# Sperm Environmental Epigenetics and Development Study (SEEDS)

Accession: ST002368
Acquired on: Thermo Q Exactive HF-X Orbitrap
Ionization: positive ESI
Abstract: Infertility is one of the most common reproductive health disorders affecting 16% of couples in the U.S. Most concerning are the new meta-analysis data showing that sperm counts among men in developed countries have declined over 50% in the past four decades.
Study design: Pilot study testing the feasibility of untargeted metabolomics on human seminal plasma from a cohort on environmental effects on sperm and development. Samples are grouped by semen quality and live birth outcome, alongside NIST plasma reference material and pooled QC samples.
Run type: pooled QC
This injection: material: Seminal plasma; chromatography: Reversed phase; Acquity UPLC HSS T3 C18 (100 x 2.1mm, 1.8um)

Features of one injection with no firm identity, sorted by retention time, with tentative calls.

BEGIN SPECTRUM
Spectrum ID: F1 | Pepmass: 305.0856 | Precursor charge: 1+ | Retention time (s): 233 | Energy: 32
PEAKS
305.0856; I=100 C11H14N4NaO5+ precursor
259.1440; I=1
235.1188; I=1
220.8834; I=1
218.8687; I=1
215.0536; I=1 C8H8N4NaO2+ loss of C3H6O3
136.0762; I=1 C8H10NO+
121.0843; I=1
120.0810; I=6 C8H10N+
113.0212; I=2 C3H6NaO3+
110.0717; I=3 C5H8N3+
103.0545; I=1 C8H7+
70.0653; I=2 C4H8N+
END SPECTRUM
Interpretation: Ion C11H14N4NaO5+, likely [M+Na]+ of C11H14N4O5; structure open. This ion alone may not settle the call. Estimated probability 0.84.

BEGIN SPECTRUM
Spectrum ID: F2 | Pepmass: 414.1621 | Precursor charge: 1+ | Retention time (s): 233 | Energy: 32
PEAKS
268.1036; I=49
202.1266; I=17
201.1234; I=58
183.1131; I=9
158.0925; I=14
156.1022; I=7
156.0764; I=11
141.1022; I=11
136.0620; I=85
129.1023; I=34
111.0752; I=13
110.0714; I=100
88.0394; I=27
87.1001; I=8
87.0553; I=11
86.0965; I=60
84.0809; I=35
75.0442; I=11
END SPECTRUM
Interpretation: Mass differences fit C6H10O4 to 268.1036. Ranked ion formulas (unconfirmed): C16H24N5O8+, score 0.55. The first would be C16H23N5O8 as [M+H]+. Assuming C16H24N5O8+: fragment formulas: 201.1234 C9H17N2O3+, 183.1131 C9H15N2O2+, 158.0925 C6H12N3O2+, 156.1022 C8H14NO2+, 156.0764 C6H10N3O2+, 141.1022 C7H13N2O+, 136.0620 C5H6N5+, 129.1023 C6H13N2O+, 110.0714 C5H8N3+, 88.0394 C3H6NO2+, 87.0553 C3H7N2O+, 86.0965 C5H12N+, 84.0809 C5H10N+, 75.0442 C3H7O2+. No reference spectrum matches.

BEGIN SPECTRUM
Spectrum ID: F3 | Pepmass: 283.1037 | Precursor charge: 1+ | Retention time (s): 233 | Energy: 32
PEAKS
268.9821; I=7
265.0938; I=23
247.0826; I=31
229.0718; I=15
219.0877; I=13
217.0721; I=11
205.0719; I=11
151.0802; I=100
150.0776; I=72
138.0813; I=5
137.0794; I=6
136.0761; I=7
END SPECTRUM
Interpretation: The ion is C11H15N4O5+. A better scan would help confirm this.

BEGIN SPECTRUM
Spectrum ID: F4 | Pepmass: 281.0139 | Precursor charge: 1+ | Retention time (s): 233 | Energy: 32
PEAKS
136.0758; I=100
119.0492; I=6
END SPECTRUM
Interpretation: Likely inorganic or metal-containing ion. A better scan would help confirm this. Estimated probability 0.78. The spectrum may be mixed.

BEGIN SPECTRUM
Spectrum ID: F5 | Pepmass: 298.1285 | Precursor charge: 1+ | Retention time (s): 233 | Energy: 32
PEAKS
284.0308; I=37
283.0316; I=15
282.0519; I=40
281.0497; I=18
280.1178; I=100 C14H18NO5+ loss of H2O
267.9979; I=19
266.0202; I=14
262.1074; I=79 C14H16NO4+ loss of 2 H2O
252.1231; I=13 C13H18NO4+ loss of CH2O2
234.1122; I=78 C13H16NO3+ loss of CH2O2 + H2O
216.1012; I=21 C13H14NO2+ loss of CH6O4
198.0901; I=12
156.0806; I=14 C11H10N+
132.0817; I=17 C9H10N+
120.0809; I=34 C8H10N+
91.0548; I=15 C7H7+
73.0467; I=12
60.0447; I=18 C2H6NO+
END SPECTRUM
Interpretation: Tentative composition C14H20NO6+. Estimated probability 0.74. The spectrum may be mixed.

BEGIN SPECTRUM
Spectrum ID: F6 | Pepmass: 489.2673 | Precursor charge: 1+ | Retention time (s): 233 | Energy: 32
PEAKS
433.2133; I=36
432.7123; I=100
260.1976; I=22 C12H26N3O3+
240.1359; I=17 C13H20O4+•
203.1022; I=17 C8H15N2O4+
175.1196; I=19 C6H15N4O2+
147.0764; I=35 C5H11N2O3+
129.1022; I=98 C6H13N2O+
129.0678; I=25
112.0877; I=18 C5H10N3+
110.0716; I=18 C5H8N3+
102.0550; I=41 C4H8NO2+
86.0964; I=15 C5H12N+
84.0810; I=39 C5H10N+
84.0446; I=30 C4H6NO+
74.0601; I=33 C3H8NO+
70.0651; I=36 C4H8N+
60.0447; I=48 C2H6NO+
END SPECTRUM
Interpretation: Ion C20H37N6O8+, likely [M+H]+ of C20H36N6O8; structure open. A better scan would help confirm this. Estimated probability 0.93.
Possible structures for C20H36N6O8 [M+H]+ (probability): CC(C)C(NC(=O)C(CC(=O)O)NC(=O)C(CCCCN)NC(=O)C(N)CCC(N)=O)C(=O)O (in silico) (16%) | other (84%)

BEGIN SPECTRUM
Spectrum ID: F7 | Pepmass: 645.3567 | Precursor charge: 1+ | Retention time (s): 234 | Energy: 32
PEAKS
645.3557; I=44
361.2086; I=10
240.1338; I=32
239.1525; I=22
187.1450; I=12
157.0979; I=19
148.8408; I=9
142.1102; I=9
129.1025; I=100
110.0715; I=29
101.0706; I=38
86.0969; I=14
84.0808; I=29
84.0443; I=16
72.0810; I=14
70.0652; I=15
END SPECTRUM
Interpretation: Small ions: 129.1025 C6H13N2O+, 110.0715 C5H8N3+, 101.0706 C4H9N2O+, 86.0969 C5H12N+, 84.0808 C5H10N+, 84.0443 C4H6NO+, 72.0810 C4H10N+, 70.0652 C4H8N+. No confident formula. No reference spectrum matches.

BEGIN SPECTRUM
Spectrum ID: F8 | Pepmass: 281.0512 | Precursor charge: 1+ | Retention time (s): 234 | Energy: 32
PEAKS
150.0777; I=4
136.0758; I=100 C8H10NO+
119.0492; I=5 C8H7O+
END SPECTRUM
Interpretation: Tentative composition C13H14ClN2OS+. Estimated probability 0.51. The spectrum may be mixed.

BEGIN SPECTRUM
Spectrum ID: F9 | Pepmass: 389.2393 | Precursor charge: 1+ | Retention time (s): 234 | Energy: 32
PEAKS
389.2398; I=16 C17H33N4O6+ precursor
371.2287; I=20 C17H31N4O5+ loss of H2O
260.1968; I=6 C12H26N3O3+
258.1447; I=8 C11H20N3O4+
240.1342; I=46 C11H18N3O3+
222.1236; I=9
129.1024; I=100 C6H13N2O+
84.0809; I=24 C5H10N+
END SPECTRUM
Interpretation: Tentatively Glu-Lys-Leu, CC(C)CC(NC(=O)C(CCCCN)NC(=O)C(N)CCC(=O)O)C(=O)O or a related isomer (C17H32N4O6, [M+H]+). Likely class: Polypeptides. Estimated probability 0.51.
Possible structures for C17H32N4O6 [M+H]+ (probability): Glu-Lys-Leu, CC(C)CC(NC(=O)C(CCCCN)NC(=O)C(N)CCC(=O)O)C(=O)O (9%) | Glu-Lys-Ile, CCC(C)C(NC(=O)C(CCCCN)NC(=O)C(N)CCC(=O)O)C(=O)O (5%) | other (86%)

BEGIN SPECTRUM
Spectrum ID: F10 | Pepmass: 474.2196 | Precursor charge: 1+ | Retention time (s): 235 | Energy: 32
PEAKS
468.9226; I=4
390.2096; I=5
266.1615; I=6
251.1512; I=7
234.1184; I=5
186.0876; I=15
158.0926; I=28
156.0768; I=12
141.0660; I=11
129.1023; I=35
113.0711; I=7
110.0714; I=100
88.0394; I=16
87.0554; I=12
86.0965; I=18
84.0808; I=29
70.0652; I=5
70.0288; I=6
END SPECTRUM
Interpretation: Ranked ion formulas (unconfirmed): C19H32N5O9+, score 0.54. The first would be C19H31N5O9 as [M+H]+. Assuming C19H32N5O9+: assigned ions: 266.1615 C12H20N5O2+, 251.1512 C12H19N4O2+, 186.0876 C7H12N3O3+, 158.0926 C6H12N3O2+, 156.0768 C6H10N3O2+, 141.0660 C6H9N2O2+, 129.1023 C6H13N2O+, 113.0711 C5H9N2O+, 110.0714 C5H8N3+, 88.0394 C3H6NO2+, 87.0554 C3H7N2O+, 86.0965 C5H12N+, 84.0808 C5H10N+, 70.0652 C4H8N+, 70.0288 C3H4NO+. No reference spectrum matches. The spectrum may be mixed.

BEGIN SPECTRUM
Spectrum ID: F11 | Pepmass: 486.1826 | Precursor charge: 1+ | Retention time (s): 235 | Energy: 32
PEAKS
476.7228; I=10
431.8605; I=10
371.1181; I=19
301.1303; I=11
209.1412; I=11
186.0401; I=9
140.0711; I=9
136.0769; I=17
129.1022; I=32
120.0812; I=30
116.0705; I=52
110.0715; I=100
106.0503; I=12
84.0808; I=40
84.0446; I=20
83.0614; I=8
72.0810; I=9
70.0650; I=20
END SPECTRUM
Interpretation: Small ions: 140.0711 C7H10NO2+, 129.1022 C6H13N2O+, 120.0812 C8H10N+, 116.0705 C5H10NO2+, 110.0715 C5H8N3+, 106.0503 C3H8NO3+, 84.0808 C5H10N+, 84.0446 C4H6NO+, 72.0810 C4H10N+, 70.0650 C4H8N+. No confident formula. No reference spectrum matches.

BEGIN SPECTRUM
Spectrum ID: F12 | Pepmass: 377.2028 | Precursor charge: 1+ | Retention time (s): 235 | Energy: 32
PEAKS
377.2031; I=100 C15H29N4O7+ precursor
276.1557; I=7 C11H22N3O5+
258.1451; I=10 C11H20N3O4+
231.0976; I=14 C9H15N2O5+
203.1026; I=34 C8H15N2O4+
185.0930; I=7 C8H13N2O3+
168.0654; I=8 C8H10NO3+
147.1129; I=62 C6H15N2O2+
140.0708; I=16 C7H10NO2+
130.0864; I=33 C6H12NO2+
129.1024; I=27 C6H13N2O+
110.0715; I=7 C5H8N3+
102.0547; I=6 C4H8NO2+
101.0712; I=7 C4H9N2O+
84.0808; I=28 C5H10N+
84.0445; I=10 C4H6NO+
74.0601; I=9 C3H8NO+
70.0652; I=7 C4H8N+
END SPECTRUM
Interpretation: Tentatively TEK, CC(O)C(N)C(=O)NC(CCC(=O)O)C(=O)NC(CCCCN)C(=O)O or a related isomer (C15H28N4O7, [M+H]+). Estimated probability 0.52. The spectrum may be mixed.
Possible structures for C15H28N4O7 [M+H]+ (probability): TEK, CC(O)C(N)C(=O)NC(CCC(=O)O)C(=O)NC(CCCCN)C(=O)O (31%) | other (69%)

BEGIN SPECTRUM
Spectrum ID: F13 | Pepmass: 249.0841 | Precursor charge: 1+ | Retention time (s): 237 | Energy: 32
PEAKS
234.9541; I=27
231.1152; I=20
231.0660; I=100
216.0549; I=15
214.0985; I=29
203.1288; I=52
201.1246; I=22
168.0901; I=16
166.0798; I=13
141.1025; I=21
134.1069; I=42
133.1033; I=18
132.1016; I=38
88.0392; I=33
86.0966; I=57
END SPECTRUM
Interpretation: Small ions: 141.1025 C7H13N2O+, 88.0392 C3H6NO2+, 86.0966 C5H12N+. No confident formula. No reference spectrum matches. The spectrum may be mixed.

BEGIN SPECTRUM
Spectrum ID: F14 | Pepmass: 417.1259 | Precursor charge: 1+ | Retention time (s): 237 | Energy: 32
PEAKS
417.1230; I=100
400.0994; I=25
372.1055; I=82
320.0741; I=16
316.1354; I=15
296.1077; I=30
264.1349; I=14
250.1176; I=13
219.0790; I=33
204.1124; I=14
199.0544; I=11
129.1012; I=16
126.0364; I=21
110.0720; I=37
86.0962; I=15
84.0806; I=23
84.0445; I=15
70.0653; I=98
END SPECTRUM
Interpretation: Mass differences fit NH3 to 400.0994, CH3NO to 372.1055. Small ions: 86.0962 C5H12N+, 84.0806 C5H10N+, 84.0445 C4H6NO+, 70.0653 C4H8N+. No confident formula. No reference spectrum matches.

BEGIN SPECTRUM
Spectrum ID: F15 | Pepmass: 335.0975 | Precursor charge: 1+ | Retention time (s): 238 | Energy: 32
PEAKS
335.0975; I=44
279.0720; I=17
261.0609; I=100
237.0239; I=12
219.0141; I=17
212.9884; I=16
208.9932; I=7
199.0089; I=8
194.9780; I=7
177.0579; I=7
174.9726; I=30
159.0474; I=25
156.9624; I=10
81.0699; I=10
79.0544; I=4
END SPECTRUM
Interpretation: Small ions: 81.0699 C6H9+. Ranked ion formulas (unconfirmed): C10H21N2NaO7P+, score 0.36; C14H23O5S2+, score 0.10. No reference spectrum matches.

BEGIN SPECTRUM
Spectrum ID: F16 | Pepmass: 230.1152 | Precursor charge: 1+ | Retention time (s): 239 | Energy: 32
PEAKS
230.1147; I=100 C12H17NNaO2+ precursor
215.9192; I=1
188.9258; I=2
181.9159; I=2
170.0939; I=3 C10H13NNa+ loss of C2H4O2
156.0792; I=7 C9H11NNa+ loss of C3H6O2
150.0551; I=12 C8H8NO2+ loss of C4H9Na
148.1124; I=5 C10H14N+ loss of C2H3NaO2
143.0468; I=19 C8H8NaO+ loss of C4H9NO
127.0529; I=2
95.0135; I=2 C5H3O2+
87.0999; I=3
86.0967; I=4 C5H12N+
84.9593; I=1
55.9353; I=1
END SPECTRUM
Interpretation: Ion C12H17NNaO2+, likely [M+Na]+ of C12H17NO2; structure open. Estimated probability 0.81.

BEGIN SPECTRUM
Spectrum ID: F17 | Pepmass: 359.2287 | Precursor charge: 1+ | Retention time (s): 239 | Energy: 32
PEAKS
359.2266; I=4 C16H31N4O5+ precursor
260.1609; I=16 C11H22N3O4+ loss of C5H9NO
213.1602; I=14 C11H21N2O2+
185.1649; I=29 C10H21N2O+
147.1018; I=6 C7H15O3+
147.0765; I=100 C5H11N2O3+
130.0855; I=4 C6H12NO2+
130.0485; I=36
129.1022; I=5 C6H13N2O+
110.0713; I=20 C5H8N3+
101.0718; I=6 C4H9N2O+
88.0393; I=7 C3H6NO2+
86.0966; I=23 C5H12N+
84.0808; I=10 C5H10N+
84.0448; I=10 C4H6NO+
72.0809; I=22 C4H10N+
END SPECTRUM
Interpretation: Ion C16H31N4O5+, likely [M+H]+ of C16H30N4O5; structure open. Likely class: Polypeptides. Estimated probability 0.97. The spectrum may be mixed.
Possible structures for C16H30N4O5 [M+H]+ (probability): Val-Leu-Gln, CC(C)CC(NC(=O)C(N)C(C)C)C(=O)NC(CCC(N)=O)C(=O)O (21%) | Val-Ile-Gln, CCC(C)C(NC(=O)C(N)C(C)C)C(=O)NC(CCC(N)=O)C(=O)O (12%) | other (67%)

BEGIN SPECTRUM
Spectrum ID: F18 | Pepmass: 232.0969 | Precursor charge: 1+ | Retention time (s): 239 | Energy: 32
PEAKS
183.9120; I=6
173.0808; I=27
143.0700; I=13 C7H11O3+ loss of C6H3N
85.0284; I=100 C4H5O2+
60.0810; I=9
END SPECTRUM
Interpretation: Tentative composition C13H14NO3+. Estimated probability 0.81. The spectrum may be mixed.

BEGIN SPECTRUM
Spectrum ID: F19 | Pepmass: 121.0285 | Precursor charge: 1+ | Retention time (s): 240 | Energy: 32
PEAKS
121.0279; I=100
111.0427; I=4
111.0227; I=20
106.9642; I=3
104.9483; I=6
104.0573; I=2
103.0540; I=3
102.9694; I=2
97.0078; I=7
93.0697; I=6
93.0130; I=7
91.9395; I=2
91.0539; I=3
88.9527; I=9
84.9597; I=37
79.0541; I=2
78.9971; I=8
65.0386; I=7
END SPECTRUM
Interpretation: The ion is C7H5O2+. Possibly formed in the source. The spectrum may be mixed.

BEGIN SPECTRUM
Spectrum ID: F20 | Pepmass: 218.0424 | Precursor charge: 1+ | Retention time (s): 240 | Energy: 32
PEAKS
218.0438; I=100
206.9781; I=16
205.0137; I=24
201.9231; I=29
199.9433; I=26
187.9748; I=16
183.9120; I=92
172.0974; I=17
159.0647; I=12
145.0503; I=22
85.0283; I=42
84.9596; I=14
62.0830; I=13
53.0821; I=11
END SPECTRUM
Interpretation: The ion is C9H9NNaO4+. This ion alone may not settle the call. Much of the strong signal is not assigned to this ion.

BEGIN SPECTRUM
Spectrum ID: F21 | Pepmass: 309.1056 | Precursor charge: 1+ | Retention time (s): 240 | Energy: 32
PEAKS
309.1061; I=100 C12H18N2NaO6+ precursor
279.0943; I=2 C11H16N2NaO5+ loss of CH2O
240.0482; I=1 C8H11NNaO6+ loss of C4H7N
219.0741; I=8 C9H12N2NaO3+ loss of C3H6O3
218.8686; I=2
217.0660; I=1
210.0376; I=6 C7H9NNaO5+ loss of C5H9NO
207.0745; I=1 C8H12N2NaO3+
200.0369; I=1
191.0795; I=2 C8H12N2NaO2+
165.9981; I=1
161.0668; I=1
150.0168; I=2 C5H5NNaO3+
147.0533; I=5 C6H8N2NaO+
116.0705; I=4 C5H10NO2+
84.0446; I=1 C4H6NO+
74.0064; I=1
70.0651; I=1 C4H8N+
END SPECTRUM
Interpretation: Tentative composition C12H18N2NaO6+. Estimated probability 0.64.

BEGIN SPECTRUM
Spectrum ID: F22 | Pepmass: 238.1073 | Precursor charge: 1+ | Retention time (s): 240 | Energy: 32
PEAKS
224.0641; I=54
223.9774; I=5
208.0698; I=9
207.9797; I=5
205.9636; I=6
193.9636; I=4
192.1020; I=100 C11H14NO2+ loss of CH2O2
146.0963; I=38 C10H12N+ loss of C2H4O4
141.0151; I=8
132.0805; I=6 C9H10N+
119.0727; I=4
107.0512; I=4
73.0463; I=7
END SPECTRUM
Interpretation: Tentatively 1-carboxyethylphenylalanine, CC(NC(Cc1ccccc1)C(=O)O)C(=O)O (C12H15NO4, [M+H]+). Likely class: Carboxylic acids and derivatives. Estimated probability 0.53. The spectrum may be mixed.
Possible structures for C12H15NO4 [M+H]+ (probability): 1-carboxyethylphenylalanine, CC(NC(Cc1ccccc1)C(=O)O)C(=O)O (53%) | other (47%)

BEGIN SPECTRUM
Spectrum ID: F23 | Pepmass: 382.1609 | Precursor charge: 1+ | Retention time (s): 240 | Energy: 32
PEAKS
346.1439; I=21
259.1094; I=26
253.1201; I=14
249.1251; I=51
240.7840; I=12
231.1135; I=66 C13H15N2O2+
202.1084; I=17 C9H16NO4+
186.0913; I=15 C12H12NO+
120.0808; I=100 C8H10N+
110.0724; I=24
106.0499; I=65 C3H8NO3+
84.0815; I=21 C5H10N+
84.0450; I=23 C4H6NO+
END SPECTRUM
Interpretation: Tentatively Glu-Phe-Ser, NC(CCC(=O)O)C(=O)NC(Cc1ccccc1)C(=O)NC(CO)C(=O)O or a related isomer (C17H23N3O7, [M+H]+). Estimated probability 0.67.
Possible structures for C17H23N3O7 [M+H]+ (probability): Glu-Phe-Ser, NC(CCC(=O)O)C(=O)NC(Cc1ccccc1)C(=O)NC(CO)C(=O)O (67%) | other (33%)

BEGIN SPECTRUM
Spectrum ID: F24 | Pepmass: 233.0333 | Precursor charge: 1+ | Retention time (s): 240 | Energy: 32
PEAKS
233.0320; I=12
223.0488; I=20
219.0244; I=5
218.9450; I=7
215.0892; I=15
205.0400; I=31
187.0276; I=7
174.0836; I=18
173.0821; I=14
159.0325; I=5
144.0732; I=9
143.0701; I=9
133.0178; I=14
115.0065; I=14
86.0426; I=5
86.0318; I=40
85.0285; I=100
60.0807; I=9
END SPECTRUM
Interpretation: Reads as calcium adduct ion (CaC7H13O6+). A better scan would help confirm this. Estimated probability 0.71. The spectrum may be mixed.

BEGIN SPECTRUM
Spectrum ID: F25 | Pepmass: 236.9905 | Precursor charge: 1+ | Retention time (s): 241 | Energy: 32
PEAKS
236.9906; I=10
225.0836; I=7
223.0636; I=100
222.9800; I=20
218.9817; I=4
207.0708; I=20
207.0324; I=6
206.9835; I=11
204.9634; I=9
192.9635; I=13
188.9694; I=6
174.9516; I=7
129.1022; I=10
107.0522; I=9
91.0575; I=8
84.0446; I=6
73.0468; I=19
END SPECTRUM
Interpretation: Likely siloxane background ion. Estimated probability 0.95. The spectrum may be mixed.
